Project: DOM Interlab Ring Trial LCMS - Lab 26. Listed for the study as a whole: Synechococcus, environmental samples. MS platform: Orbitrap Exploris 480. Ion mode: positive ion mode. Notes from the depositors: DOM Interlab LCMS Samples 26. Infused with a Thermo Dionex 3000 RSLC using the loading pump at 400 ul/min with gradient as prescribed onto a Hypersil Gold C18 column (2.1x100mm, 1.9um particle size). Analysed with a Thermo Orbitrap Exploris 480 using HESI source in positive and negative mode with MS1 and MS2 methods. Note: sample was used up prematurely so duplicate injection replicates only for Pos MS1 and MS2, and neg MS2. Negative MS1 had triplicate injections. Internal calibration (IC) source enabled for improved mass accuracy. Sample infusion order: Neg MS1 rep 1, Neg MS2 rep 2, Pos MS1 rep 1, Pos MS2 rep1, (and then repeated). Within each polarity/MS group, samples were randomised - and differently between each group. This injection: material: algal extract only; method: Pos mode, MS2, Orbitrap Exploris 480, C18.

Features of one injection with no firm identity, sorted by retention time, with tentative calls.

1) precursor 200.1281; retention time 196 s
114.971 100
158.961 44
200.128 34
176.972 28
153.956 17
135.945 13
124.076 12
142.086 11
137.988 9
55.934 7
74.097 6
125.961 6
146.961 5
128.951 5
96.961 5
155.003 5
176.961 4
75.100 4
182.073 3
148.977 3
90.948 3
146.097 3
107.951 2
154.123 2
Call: Ion formula probably C10H18NO3+. The call may need more than this one scan. Much of the strong signal is not assigned to this ion.

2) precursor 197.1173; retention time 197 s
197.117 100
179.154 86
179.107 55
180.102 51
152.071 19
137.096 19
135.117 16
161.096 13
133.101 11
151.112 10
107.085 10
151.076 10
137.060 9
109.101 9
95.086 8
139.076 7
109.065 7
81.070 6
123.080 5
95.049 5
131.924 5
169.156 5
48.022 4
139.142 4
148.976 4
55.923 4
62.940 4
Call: Composition C11H17O3+; not identified further. Confidence 1.00.

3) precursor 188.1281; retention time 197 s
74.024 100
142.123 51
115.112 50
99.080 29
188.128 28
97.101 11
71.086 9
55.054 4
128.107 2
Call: Tentatively 2-amino-4-oxononanoic acid, CCCCCC(=O)CC(N)C(=O)O (C9H17NO3, [M+H]+). Likely class: Carboxylic acids and derivatives. Confidence 0.69.
Candidates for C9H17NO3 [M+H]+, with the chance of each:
- 2-amino-4-oxononanoic acid, CCCCCC(=O)CC(N)C(=O)O, p=0.69
- something else, p=0.31

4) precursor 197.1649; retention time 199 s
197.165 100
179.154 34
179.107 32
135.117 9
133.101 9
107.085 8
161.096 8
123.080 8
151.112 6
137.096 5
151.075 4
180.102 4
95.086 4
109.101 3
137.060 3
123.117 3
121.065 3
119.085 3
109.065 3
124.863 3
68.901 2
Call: Ion formula probably C11H21N2O+. Confidence 0.79.

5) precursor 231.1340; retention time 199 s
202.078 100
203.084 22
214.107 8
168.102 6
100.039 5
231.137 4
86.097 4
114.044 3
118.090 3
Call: Ion formula probably C10H19N2O4+. This ion alone may not settle the call. Much of the strong signal is not assigned to this ion.

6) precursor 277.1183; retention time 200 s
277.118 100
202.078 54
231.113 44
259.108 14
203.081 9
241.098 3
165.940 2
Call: Ion formula probably C14H17N2O4+.

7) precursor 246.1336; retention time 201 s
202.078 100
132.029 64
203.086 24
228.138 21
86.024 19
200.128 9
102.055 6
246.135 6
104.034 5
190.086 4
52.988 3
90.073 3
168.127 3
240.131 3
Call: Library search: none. No formula scored well. By mass alone: 102.055 C4H8NO2+, 86.024 C3H4NO2+.

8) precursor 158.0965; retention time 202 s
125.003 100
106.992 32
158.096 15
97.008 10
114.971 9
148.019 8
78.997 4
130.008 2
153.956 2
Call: Composition C11H12N+; not identified further. This ion alone may not settle the call. Much of the strong signal is not assigned to this ion.

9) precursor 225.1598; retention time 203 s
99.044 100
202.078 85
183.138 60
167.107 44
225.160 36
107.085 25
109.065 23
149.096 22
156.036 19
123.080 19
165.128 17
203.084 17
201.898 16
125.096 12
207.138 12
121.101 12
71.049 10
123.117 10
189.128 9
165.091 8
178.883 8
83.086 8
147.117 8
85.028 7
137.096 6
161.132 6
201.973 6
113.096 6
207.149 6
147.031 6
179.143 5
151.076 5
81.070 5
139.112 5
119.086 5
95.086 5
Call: C12H21N2O2+; most likely C12H20N2O2 as [M+H]+. No structure assigned. Confidence 0.75.

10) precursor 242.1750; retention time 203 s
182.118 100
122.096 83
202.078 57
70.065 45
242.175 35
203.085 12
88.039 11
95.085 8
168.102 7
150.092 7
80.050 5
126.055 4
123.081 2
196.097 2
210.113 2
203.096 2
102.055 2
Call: C13H24NO3+; most likely C13H23NO3 as [M+H]+. No structure assigned. Confidence 0.86.

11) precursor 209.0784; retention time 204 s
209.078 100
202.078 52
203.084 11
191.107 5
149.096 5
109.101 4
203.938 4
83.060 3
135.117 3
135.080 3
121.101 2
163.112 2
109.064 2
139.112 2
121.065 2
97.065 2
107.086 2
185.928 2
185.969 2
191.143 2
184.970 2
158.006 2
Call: Ion formula probably C9H14NaO4+. This scan alone may not settle the call.

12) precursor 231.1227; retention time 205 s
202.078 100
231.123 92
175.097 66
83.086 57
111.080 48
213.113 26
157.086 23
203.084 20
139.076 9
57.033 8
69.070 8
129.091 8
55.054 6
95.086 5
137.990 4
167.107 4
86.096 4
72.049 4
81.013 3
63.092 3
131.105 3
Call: Ion formula probably C11H19O5+. This ion alone may not settle the call. Confidence 0.88.

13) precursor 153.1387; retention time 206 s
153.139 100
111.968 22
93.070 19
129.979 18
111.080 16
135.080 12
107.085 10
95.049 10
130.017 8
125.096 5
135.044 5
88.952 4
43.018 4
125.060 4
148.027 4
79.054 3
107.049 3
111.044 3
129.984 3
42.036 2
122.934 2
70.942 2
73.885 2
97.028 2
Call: Composition C9H17N2+; not identified further. This ion alone may not settle the call.

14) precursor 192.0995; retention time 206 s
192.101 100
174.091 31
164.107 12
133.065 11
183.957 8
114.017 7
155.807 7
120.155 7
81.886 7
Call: Composition C9H15NNaO2+; not identified further. This ion alone may not settle the call.

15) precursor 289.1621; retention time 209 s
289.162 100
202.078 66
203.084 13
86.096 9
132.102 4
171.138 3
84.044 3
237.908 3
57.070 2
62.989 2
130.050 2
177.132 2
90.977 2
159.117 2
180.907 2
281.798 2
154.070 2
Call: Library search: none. No formula scored well. By mass alone: 132.102 C6H14NO2+, 86.096 C5H12N+.
